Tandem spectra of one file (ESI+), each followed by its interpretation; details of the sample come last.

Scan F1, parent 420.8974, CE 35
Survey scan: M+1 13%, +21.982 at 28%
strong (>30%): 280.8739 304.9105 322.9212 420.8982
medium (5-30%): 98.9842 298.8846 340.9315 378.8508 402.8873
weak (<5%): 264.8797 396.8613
Likely inorganic or metal-containing ion. RT 8.8 min.

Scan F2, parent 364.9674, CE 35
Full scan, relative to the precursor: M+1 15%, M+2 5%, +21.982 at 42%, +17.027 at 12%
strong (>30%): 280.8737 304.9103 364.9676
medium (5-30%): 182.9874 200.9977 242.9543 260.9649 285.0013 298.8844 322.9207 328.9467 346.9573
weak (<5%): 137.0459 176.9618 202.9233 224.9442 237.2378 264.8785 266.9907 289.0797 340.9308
Likely inorganic or metal-containing ion. RT 8.8 min.

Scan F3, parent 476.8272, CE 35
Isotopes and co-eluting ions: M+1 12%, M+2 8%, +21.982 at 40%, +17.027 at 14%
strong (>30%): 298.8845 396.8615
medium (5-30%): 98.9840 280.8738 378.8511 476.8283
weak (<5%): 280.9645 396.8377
Likely inorganic or metal-containing ion. RT 8.8 min.

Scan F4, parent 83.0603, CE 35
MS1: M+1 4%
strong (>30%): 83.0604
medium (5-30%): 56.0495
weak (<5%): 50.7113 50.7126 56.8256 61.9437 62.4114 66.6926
Ion formula C4H7N2+; adduct and structure open. This scan alone may not settle the call. RT 8.8 min.

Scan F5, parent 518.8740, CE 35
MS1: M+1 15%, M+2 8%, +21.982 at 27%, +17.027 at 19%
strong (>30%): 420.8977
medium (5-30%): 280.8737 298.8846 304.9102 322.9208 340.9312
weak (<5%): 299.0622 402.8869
Likely inorganic or metal-containing ion. RT 8.8 min.

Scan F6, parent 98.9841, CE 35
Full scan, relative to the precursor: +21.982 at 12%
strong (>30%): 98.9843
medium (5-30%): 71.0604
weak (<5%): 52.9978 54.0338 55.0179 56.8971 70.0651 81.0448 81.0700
No annotation. RT 8.8 min.

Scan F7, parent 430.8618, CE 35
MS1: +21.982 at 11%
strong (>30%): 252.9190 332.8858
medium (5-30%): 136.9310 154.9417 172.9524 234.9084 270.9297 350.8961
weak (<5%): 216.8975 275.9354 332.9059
Likely inorganic or metal-containing ion. RT 8.8 min.

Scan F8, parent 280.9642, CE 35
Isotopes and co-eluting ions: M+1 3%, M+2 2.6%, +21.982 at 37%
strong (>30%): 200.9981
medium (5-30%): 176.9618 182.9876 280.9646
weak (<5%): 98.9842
Ranked ion formulas (unconfirmed): C4H11O8P2S+ 0.44. Mass differences fit HPO3 to 200.9981, H3PO4 to 182.9876. RT 8.8 min.

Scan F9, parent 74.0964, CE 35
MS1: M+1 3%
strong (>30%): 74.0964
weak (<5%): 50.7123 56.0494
Ion formula C4H12N+; adduct and structure open. This scan alone may not settle the call. RT 8.8 min.

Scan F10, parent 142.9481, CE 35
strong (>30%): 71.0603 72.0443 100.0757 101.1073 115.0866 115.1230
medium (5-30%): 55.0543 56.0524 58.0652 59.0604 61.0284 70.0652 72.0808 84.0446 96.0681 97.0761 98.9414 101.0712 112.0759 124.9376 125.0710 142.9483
Mass differences fit H2O to 124.9376. RT 8.9 min.

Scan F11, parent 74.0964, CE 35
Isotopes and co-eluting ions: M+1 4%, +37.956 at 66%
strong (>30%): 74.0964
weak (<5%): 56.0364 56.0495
Ion formula C4H12N+; adduct and structure open. This scan alone may not settle the call. RT 8.9 min.

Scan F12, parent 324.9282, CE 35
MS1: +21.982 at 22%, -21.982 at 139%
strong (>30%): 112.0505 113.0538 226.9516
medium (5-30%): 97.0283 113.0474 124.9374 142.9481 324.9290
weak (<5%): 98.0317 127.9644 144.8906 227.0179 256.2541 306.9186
Likely inorganic or metal-containing ion. This scan alone may not settle the call. RT 8.9 min.

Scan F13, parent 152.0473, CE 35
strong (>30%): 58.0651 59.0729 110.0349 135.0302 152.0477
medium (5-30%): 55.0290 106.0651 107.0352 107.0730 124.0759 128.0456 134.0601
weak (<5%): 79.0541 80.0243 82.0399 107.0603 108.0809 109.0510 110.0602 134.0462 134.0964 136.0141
Fragments with one fitting formula: 110.0349 C4H4N3O+, 82.0399 C3H4N3+, 79.0541 C6H7+, 58.0651 C3H8N+, 55.0290 C2H3N2+. The spectrum may be mixed. RT 8.9 min.

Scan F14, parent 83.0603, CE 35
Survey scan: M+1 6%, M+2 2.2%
strong (>30%): 83.0603 [C4H7N2+ (precursor)]
medium (5-30%): 56.0494 [C3H6N+ (loss of HCN)]
weak (<5%): 59.0791 73.0451
Ion C4H7N2+, likely [M+H]+ of C4H6N2; structure open. RT 9.0 min.
Possible structures for C4H6N2 [M+H]+ (probability): 0.41 Fomepizole, Cc1cn[nH]c1 | 0.14 1-Methylimidazole, Cn1ccnc1 | 0.05 4-methylimidazole, Cc1cnc[nH]1 | 0.40 not listed

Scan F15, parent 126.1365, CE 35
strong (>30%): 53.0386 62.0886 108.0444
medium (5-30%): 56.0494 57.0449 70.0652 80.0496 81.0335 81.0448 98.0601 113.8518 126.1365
Not annotated. RT 9.0 min.

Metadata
Sample origin: Homo sapiens
Acquired on: Thermo Orbitrap Fusion Lumos Tribrid
This injection: method: HILIC positive mode; clinical group: leukemia; material: pre-infusion CD19 CAR-T cells; outcome: Short term responders; sample source: CAR-T cells
Data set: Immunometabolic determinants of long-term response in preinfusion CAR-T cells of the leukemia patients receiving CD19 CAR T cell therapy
